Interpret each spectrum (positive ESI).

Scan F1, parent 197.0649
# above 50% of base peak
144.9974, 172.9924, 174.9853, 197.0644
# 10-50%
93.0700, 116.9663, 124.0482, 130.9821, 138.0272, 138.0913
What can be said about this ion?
Ion formula probably C6H13O7+. This ion alone may not settle the call. Some main peaks are unassigned, so the spectrum may be mixed. tR 0.4 min.

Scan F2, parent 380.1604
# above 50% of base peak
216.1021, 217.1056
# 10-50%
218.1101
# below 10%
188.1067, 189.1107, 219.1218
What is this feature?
Ion formula probably C19H24NO7+. The selected precursor is its M+2 isotope peak. tR 3.3 min.

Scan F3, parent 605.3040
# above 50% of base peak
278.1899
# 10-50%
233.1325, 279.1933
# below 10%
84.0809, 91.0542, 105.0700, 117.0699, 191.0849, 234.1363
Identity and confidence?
Low-mass fragments fit 117.0699 C9H9+, 105.0700 C8H9+, 91.0542 C7H7+. tR 3.8 min.

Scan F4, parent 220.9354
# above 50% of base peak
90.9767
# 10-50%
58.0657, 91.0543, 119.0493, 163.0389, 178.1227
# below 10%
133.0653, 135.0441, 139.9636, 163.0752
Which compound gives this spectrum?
No annotation. tR 4.9 min.

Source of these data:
Organism or sample type: Mus musculus
MS platform: Q Exactive
Preparation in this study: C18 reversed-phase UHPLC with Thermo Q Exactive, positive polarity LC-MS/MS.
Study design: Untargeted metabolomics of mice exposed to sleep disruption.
This injection: material: standard mix; method: C18 reversed-phase UHPLC, positive mode, Q Exactive; strain: C57BL/6N; run type: standard
Data set: ONR MouseStudy
Repository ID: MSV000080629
